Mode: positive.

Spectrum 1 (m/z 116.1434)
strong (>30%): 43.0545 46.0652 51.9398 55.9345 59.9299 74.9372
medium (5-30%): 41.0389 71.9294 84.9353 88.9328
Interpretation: Ion C7H18N+, likely [M+H]+ of C7H17N; structure open. Much of the strong signal is not assigned to this ion. Observed at 5192 s.

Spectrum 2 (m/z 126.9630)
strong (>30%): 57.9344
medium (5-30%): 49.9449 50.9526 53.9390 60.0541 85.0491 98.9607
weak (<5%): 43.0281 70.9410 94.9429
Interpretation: Likely inorganic or metal-containing ion. Observed at 5194 s.

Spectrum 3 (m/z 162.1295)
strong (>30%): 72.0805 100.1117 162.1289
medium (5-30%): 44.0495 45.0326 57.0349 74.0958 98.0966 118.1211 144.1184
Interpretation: Mass differences fit H2O to 144.1184. Small ions: 100.1117 C6H14N+, 74.0958 C4H12N+, 72.0805 C4H10N+, 44.0495 C2H6N+. No confident formula. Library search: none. Observed at 5202 s.

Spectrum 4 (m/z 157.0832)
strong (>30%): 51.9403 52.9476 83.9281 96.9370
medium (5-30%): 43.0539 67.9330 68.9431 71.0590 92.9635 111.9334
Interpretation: Likely inorganic or metal-containing ion. Observed at 5209 s.

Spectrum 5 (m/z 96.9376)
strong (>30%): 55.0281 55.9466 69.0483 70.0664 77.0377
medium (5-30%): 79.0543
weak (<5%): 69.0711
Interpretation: No confident formula. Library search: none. Observed at 5215 s.

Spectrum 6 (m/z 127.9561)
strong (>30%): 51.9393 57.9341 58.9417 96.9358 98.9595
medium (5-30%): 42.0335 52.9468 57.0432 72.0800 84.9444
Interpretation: Likely inorganic or metal-containing ion. Observed at 5221 s.

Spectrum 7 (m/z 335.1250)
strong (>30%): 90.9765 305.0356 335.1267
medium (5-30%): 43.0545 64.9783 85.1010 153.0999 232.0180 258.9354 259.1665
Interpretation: Small ions: 85.1010 C6H13+, 43.0545 C3H7+. No confident formula. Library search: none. Observed at 5227 s.

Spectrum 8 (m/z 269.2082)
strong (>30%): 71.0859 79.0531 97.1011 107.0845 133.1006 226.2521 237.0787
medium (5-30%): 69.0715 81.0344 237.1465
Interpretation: Small ions: 107.0845 C8H11+, 71.0859 C5H11+. No confident formula. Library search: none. Observed at 5234 s.

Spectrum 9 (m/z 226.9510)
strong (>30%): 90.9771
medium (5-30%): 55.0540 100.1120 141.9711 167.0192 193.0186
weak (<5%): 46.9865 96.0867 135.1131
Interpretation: No confident formula. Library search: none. Observed at 5236 s.

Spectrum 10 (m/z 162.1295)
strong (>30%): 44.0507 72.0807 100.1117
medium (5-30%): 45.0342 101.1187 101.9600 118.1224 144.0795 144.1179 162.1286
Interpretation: Mass differences fit H2O to 144.1179. Small ions: 100.1117 C6H14N+, 72.0807 C4H10N+. No confident formula. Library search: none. Observed at 5240 s.

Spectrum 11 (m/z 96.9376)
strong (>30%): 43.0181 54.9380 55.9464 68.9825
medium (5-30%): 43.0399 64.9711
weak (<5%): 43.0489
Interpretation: Likely inorganic or metal-containing ion. Observed at 5252 s.

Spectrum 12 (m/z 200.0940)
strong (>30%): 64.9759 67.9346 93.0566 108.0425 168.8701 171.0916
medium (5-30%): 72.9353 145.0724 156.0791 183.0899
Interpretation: Small ions: 171.0916 C11H11N2+. No confident formula. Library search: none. Observed at 5259 s.

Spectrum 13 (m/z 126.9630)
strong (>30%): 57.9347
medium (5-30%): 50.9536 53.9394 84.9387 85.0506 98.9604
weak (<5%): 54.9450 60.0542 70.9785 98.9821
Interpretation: Likely inorganic or metal-containing ion. Observed at 5265 s.

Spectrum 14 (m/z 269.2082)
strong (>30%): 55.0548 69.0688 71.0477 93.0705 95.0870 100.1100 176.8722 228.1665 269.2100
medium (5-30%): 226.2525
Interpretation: Small ions: 55.0548 C4H7+. No confident formula. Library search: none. Observed at 5268 s.

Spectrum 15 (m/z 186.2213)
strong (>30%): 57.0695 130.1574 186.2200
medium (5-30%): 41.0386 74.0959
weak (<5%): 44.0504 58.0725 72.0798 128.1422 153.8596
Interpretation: Mass differences fit C4H8 to 130.1574. Composition C12H28N+; not identified further. Likely class: Organonitrogen compounds. Observed at 5275 s.

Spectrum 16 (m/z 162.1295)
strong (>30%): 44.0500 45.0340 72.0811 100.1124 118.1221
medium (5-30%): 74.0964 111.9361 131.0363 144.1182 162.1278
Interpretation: Mass differences fit H2O to 144.1182. Small ions: 100.1124 C6H14N+, 74.0964 C4H12N+, 72.0811 C4H10N+, 44.0500 C2H6N+. No confident formula. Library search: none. Observed at 5279 s.

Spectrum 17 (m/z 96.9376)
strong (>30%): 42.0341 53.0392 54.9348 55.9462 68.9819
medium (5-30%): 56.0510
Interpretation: No confident formula. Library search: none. Observed at 5291 s.

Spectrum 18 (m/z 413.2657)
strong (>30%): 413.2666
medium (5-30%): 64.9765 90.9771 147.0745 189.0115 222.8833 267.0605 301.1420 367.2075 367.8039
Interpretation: Composition C24H38NaO4+; not identified further. Observed at 5300 s.

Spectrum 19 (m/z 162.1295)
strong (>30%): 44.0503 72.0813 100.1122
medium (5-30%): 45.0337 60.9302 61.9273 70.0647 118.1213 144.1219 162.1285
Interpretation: Small ions: 100.1122 C6H14N+. No confident formula. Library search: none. Observed at 5314 s.

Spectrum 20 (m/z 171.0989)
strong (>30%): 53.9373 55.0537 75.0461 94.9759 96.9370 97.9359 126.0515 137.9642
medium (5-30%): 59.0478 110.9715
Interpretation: No confident formula. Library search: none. Observed at 5314 s.

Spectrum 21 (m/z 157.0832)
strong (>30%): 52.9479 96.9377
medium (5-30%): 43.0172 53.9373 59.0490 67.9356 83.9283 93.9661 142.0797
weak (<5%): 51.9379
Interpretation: Likely inorganic or metal-containing ion. Observed at 5316 s.

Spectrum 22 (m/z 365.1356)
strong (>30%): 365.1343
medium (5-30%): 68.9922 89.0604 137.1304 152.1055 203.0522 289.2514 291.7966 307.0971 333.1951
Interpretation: Small ions: 89.0604 C4H9O2+. Commonly read as 89.0604 (polyethylene glycol unit), though other structures fit. No confident formula. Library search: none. Observed at 5321 s.

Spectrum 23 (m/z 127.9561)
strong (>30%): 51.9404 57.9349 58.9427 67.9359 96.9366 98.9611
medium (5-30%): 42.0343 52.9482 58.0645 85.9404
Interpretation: Likely inorganic or metal-containing ion. Observed at 5324 s.

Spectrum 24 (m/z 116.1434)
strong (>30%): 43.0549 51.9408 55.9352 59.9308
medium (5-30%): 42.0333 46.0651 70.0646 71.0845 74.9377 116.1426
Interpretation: Mass differences fit C2H7N to 71.0845. Ion C7H18N+, likely [M+H]+ of C7H17N; structure open. Much of the strong signal is not assigned to this ion. Observed at 5330 s.

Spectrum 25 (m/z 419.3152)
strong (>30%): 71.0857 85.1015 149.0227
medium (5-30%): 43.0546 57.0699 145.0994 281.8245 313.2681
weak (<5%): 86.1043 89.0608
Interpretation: Tentative formulas, best first: C26H43O4+ (score 0.84, explains 52%). If right, neutral C26H42O4, [M+H]+. Assuming C26H43O4+: assigned ions: 149.0227 C8H5O3+, 85.1015 C6H13+, 71.0857 C5H11+, 57.0699 C4H9+, 43.0546 C3H7+. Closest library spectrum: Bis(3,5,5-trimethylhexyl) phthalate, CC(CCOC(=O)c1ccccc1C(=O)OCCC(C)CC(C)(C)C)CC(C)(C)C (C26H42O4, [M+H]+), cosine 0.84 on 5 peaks; too weak to name it. Observed at 5331 s.

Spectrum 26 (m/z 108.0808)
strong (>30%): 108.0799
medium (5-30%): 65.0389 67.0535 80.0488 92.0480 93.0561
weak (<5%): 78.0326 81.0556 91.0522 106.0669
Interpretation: Mass differences fit C2H4 to 80.0488. Ion formula probably C7H10N+. This spectrum alone may not be enough to confirm it. Observed at 5333 s.

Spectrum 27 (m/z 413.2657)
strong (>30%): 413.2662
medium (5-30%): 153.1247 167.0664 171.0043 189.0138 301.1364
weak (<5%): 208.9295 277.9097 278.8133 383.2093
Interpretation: Composition C24H38NaO4+; not identified further. Observed at 5337 s.

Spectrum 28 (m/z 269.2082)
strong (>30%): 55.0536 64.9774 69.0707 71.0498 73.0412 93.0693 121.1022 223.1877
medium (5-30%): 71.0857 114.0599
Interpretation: Small ions: 71.0857 C5H11+, 55.0536 C4H7+. No confident formula. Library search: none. Observed at 5347 s.

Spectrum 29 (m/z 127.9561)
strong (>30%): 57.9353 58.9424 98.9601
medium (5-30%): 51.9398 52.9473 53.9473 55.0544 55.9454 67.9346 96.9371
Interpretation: Likely inorganic or metal-containing ion. Observed at 5357 s.

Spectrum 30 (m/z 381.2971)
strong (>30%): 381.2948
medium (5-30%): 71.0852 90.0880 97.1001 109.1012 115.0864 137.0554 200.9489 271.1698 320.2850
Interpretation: Small ions: 115.0864 C5H11N2O+, 109.1012 C8H13+, 97.1001 C7H13+, 71.0852 C5H11+. No confident formula. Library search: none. Observed at 5358 s.

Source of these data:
Source: Homo sapiens
Instrument: 6545 Q-TOF LC/MS
Study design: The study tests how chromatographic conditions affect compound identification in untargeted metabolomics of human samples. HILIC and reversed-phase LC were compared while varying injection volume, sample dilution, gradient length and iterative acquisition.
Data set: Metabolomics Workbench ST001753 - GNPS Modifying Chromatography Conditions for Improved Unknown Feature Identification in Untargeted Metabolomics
